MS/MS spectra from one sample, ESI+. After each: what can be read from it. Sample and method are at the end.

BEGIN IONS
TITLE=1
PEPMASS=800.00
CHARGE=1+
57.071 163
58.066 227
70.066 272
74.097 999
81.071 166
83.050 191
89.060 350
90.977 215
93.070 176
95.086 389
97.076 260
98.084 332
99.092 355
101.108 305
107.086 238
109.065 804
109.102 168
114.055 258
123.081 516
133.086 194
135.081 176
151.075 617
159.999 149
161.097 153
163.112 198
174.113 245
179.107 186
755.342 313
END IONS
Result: Fragments with one fitting formula: 174.113 C8H16NO3+, 163.112 C11H15O+, 135.081 C9H11O+, 133.086 C6H13O3+, 123.081 C8H11O+, 114.055 C5H8NO2+, 109.102 C8H13+, 109.065 C7H9O+, 107.086 C8H11+, 101.108 C5H13N2+, 99.092 C5H11N2+, 97.076 C5H9N2+, 95.086 C7H11+, 93.070 C7H9+, 89.060 C4H9O2+, 83.050 C5H7O+, 74.097 C4H12N+. Often a marker: 133.086 (polyethylene glycol unit), 89.060 (polyethylene glycol unit); isomers are possible. No formula scored well. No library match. RT 8.2 min.

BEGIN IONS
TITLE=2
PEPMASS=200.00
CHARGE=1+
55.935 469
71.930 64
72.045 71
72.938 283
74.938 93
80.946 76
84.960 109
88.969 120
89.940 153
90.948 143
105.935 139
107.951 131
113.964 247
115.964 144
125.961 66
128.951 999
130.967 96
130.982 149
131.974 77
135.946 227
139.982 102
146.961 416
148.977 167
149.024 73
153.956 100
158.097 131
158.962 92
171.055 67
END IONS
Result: Likely inorganic or metal-containing ion. (p = 0.80). RT 8.2 min.

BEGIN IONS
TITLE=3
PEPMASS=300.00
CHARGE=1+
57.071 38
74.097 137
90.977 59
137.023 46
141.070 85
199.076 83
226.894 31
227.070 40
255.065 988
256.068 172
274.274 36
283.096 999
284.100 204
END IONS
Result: Fragments with one fitting formula: 74.097 C4H12N+. No formula scored well. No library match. RT 8.2 min.

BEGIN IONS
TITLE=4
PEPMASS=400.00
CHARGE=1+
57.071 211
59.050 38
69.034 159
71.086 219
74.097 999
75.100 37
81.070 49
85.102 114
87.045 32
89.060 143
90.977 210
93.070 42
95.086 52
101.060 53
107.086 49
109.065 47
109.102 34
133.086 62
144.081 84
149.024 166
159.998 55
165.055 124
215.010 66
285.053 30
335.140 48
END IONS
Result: Fragments with one fitting formula: 144.081 C10H10N+, 133.086 C6H13O3+, 101.060 C5H9O2+, 95.086 C7H11+, 89.060 C4H9O2+, 85.102 C6H13+, 74.097 C4H12N+, 71.086 C5H11+, 69.034 C4H5O+. No formula scored well. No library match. RT 8.2 min.

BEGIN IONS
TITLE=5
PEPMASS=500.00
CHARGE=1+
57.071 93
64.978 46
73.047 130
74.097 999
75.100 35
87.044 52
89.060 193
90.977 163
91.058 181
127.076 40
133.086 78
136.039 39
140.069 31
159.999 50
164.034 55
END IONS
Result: Fragments with one fitting formula: 133.086 C6H13O3+, 89.060 C4H9O2+, 87.044 C4H7O2+, 74.097 C4H12N+. Often a marker: 89.060 (polyethylene glycol unit); isomers are possible. No formula scored well. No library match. RT 8.2 min.

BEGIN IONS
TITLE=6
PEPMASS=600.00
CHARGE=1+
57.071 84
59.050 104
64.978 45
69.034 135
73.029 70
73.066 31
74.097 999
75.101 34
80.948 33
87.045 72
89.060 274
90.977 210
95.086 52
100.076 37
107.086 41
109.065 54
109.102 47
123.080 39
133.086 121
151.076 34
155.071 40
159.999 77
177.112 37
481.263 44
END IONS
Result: Fragments with one fitting formula: 133.086 C6H13O3+, 109.065 C7H9O+, 95.086 C7H11+, 89.060 C4H9O2+, 87.045 C4H7O2+, 74.097 C4H12N+, 69.034 C4H5O+. Often a marker: 89.060 (polyethylene glycol unit); isomers are possible. No formula scored well. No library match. RT 8.2 min.

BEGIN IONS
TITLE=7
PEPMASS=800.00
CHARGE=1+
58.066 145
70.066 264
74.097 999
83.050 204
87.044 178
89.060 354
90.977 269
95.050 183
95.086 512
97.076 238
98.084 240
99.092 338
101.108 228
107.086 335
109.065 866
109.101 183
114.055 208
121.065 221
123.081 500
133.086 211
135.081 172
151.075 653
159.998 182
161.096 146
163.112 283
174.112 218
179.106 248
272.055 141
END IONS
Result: Fragments with one fitting formula: 174.112 C8H16NO3+, 163.112 C11H15O+, 135.081 C9H11O+, 133.086 C6H13O3+, 123.081 C8H11O+, 121.065 C8H9O+, 114.055 C5H8NO2+, 109.101 C8H13+, 109.065 C7H9O+, 107.086 C8H11+, 101.108 C5H13N2+, 99.092 C5H11N2+, 97.076 C5H9N2+, 95.086 C7H11+, 95.050 C6H7O+, 89.060 C4H9O2+, 87.044 C4H7O2+, 83.050 C5H7O+, 74.097 C4H12N+, 70.066 C4H8N+. Often a marker: 133.086 (polyethylene glycol unit), 89.060 (polyethylene glycol unit), 70.066 (proline immonium); isomers are possible. No formula scored well. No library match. RT 8.2 min.

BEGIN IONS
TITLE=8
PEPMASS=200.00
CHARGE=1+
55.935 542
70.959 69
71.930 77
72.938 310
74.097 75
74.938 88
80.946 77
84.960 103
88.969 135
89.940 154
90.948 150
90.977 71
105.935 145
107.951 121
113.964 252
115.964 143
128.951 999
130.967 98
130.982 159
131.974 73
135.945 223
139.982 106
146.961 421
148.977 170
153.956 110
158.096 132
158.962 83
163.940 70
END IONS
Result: Likely inorganic or metal-containing ion. (p = 0.80). RT 8.3 min.

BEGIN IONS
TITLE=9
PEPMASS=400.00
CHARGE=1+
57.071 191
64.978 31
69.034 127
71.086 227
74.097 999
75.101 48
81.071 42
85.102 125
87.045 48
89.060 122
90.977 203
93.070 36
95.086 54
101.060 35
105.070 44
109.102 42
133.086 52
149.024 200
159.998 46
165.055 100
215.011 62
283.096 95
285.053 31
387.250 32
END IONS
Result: Fragments with one fitting formula: 133.086 C6H13O3+, 95.086 C7H11+, 89.060 C4H9O2+, 85.102 C6H13+, 74.097 C4H12N+, 71.086 C5H11+, 69.034 C4H5O+. No formula scored well. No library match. RT 8.3 min.

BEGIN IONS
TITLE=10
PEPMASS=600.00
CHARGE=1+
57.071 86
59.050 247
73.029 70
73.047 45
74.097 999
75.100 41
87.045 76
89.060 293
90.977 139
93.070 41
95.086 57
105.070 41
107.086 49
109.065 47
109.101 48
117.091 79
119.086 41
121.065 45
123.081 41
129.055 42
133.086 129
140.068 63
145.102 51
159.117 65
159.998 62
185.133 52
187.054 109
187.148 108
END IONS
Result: Fragments with one fitting formula: 159.117 C12H15+, 145.102 C11H13+, 133.086 C6H13O3+, 117.091 C6H13O2+, 95.086 C7H11+, 89.060 C4H9O2+, 74.097 C4H12N+, 73.029 C3H5O2+. Often a marker: 89.060 (polyethylene glycol unit); isomers are possible. No formula scored well. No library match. RT 8.3 min.

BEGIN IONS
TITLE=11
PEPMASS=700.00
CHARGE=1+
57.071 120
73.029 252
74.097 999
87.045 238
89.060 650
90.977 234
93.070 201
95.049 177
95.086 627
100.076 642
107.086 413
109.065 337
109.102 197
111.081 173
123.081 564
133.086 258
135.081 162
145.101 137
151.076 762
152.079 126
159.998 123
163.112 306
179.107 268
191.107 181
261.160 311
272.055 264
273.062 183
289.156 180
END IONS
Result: Fragments with one fitting formula: 163.112 C11H15O+, 145.101 C11H13+, 135.081 C9H11O+, 133.086 C6H13O3+, 123.081 C8H11O+, 111.081 C7H11O+, 109.102 C8H13+, 109.065 C7H9O+, 107.086 C8H11+, 100.076 C5H10NO+, 95.086 C7H11+, 95.049 C6H7O+, 93.070 C7H9+, 89.060 C4H9O2+, 74.097 C4H12N+, 73.029 C3H5O2+. Often a marker: 133.086 (polyethylene glycol unit), 89.060 (polyethylene glycol unit); isomers are possible. No formula scored well. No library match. RT 8.3 min.

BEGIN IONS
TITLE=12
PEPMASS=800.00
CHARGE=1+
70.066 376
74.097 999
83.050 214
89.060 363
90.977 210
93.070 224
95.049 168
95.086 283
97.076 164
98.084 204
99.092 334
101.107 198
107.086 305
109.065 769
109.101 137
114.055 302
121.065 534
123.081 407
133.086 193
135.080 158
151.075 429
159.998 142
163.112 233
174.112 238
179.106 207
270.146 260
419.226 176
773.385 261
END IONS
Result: Fragments with one fitting formula: 174.112 C8H16NO3+, 163.112 C11H15O+, 135.080 C9H11O+, 133.086 C6H13O3+, 123.081 C8H11O+, 121.065 C8H9O+, 114.055 C5H8NO2+, 109.101 C8H13+, 109.065 C7H9O+, 107.086 C8H11+, 101.107 C5H13N2+, 99.092 C5H11N2+, 97.076 C5H9N2+, 95.086 C7H11+, 95.049 C6H7O+, 93.070 C7H9+, 89.060 C4H9O2+, 83.050 C5H7O+, 74.097 C4H12N+, 70.066 C4H8N+. Often a marker: 133.086 (polyethylene glycol unit), 89.060 (polyethylene glycol unit), 70.066 (proline immonium); isomers are possible. No formula scored well. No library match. RT 8.3 min.

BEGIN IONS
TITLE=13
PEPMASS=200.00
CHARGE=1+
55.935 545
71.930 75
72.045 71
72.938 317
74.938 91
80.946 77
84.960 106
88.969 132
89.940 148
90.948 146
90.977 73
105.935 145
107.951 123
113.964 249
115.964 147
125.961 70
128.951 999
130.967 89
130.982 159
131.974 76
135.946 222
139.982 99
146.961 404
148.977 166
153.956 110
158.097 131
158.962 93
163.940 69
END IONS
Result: Likely inorganic or metal-containing ion. (p = 0.80). RT 8.3 min.

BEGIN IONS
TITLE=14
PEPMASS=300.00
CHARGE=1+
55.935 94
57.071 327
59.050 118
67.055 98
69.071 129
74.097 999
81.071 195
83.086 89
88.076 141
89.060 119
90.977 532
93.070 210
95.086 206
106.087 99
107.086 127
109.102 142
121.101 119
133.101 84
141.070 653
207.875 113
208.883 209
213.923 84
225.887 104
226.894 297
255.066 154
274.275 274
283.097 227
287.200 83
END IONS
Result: Fragments with one fitting formula: 95.086 C7H11+, 93.070 C7H9+, 89.060 C4H9O2+, 88.076 C4H10NO+, 83.086 C6H11+, 74.097 C4H12N+, 69.071 C5H9+. No formula scored well. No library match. RT 8.3 min.

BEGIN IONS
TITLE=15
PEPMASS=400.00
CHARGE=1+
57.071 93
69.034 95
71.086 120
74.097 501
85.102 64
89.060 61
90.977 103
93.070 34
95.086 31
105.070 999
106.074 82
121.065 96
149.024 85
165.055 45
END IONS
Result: Fragments with one fitting formula: 121.065 C8H9O+, 105.070 C8H9+, 89.060 C4H9O2+, 85.102 C6H13+, 74.097 C4H12N+, 71.086 C5H11+. No formula scored well. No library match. RT 8.3 min.

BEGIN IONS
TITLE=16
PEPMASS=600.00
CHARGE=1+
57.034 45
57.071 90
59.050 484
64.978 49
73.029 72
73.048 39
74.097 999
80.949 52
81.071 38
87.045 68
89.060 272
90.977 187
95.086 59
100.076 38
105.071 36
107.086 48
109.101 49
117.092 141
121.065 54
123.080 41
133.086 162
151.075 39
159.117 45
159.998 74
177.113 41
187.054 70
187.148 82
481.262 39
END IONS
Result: Fragments with one fitting formula: 133.086 C6H13O3+, 121.065 C8H9O+, 117.092 C6H13O2+, 95.086 C7H11+, 89.060 C4H9O2+, 87.045 C4H7O2+, 74.097 C4H12N+, 73.029 C3H5O2+. Often a marker: 133.086 (polyethylene glycol unit), 89.060 (polyethylene glycol unit); isomers are possible. No formula scored well. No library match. RT 8.3 min.

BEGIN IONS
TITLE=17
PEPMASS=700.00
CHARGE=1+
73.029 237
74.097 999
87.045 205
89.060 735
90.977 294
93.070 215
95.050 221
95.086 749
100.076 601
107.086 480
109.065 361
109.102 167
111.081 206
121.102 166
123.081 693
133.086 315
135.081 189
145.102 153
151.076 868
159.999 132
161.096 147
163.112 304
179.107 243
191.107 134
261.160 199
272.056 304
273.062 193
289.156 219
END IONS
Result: Fragments with one fitting formula: 163.112 C11H15O+, 145.102 C11H13+, 135.081 C9H11O+, 133.086 C6H13O3+, 123.081 C8H11O+, 121.102 C9H13+, 111.081 C7H11O+, 109.102 C8H13+, 109.065 C7H9O+, 107.086 C8H11+, 100.076 C5H10NO+, 95.086 C7H11+, 95.050 C6H7O+, 93.070 C7H9+, 89.060 C4H9O2+, 87.045 C4H7O2+, 74.097 C4H12N+. Often a marker: 133.086 (polyethylene glycol unit), 89.060 (polyethylene glycol unit); isomers are possible. No formula scored well. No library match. RT 8.3 min.

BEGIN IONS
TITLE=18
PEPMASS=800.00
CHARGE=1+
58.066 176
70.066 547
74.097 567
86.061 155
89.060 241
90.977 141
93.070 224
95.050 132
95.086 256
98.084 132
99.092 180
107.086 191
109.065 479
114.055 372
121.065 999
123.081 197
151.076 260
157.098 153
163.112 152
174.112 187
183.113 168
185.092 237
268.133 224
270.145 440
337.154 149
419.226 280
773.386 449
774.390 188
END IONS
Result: Fragments with one fitting formula: 174.112 C8H16NO3+, 163.112 C11H15O+, 157.098 C7H13N2O2+, 123.081 C8H11O+, 121.065 C8H9O+, 114.055 C5H8NO2+, 109.065 C7H9O+, 107.086 C8H11+, 99.092 C5H11N2+, 95.086 C7H11+, 95.050 C6H7O+, 93.070 C7H9+, 89.060 C4H9O2+, 86.061 C4H8NO+, 74.097 C4H12N+, 58.066 C3H8N+. Often a marker: 89.060 (polyethylene glycol unit); isomers are possible. No formula scored well. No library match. RT 8.3 min.

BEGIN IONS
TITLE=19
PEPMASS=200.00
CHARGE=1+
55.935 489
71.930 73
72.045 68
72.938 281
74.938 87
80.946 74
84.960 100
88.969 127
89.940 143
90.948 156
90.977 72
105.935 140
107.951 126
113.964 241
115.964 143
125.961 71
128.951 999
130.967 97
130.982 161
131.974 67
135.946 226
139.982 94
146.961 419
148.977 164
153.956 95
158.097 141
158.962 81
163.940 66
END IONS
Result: Likely inorganic or metal-containing ion. (p = 0.80). RT 8.4 min.

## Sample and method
Mass spectrometer: Q Exactive HF
Preparation in this study: Natural product mixture at 5 ug/mL; Q Exactive HF; acquisition modes DDA, DIA (SWATH-like) and AIF.
Material: mixture of natural product standards
Run type: standard
Dose: 5 ug/mL
Method: data-independent acquisition (DIA/SWATH), Q Exactive HF
Title: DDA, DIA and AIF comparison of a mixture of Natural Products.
Tags: DDA MS/MS, DIA, AIF, Natural Products
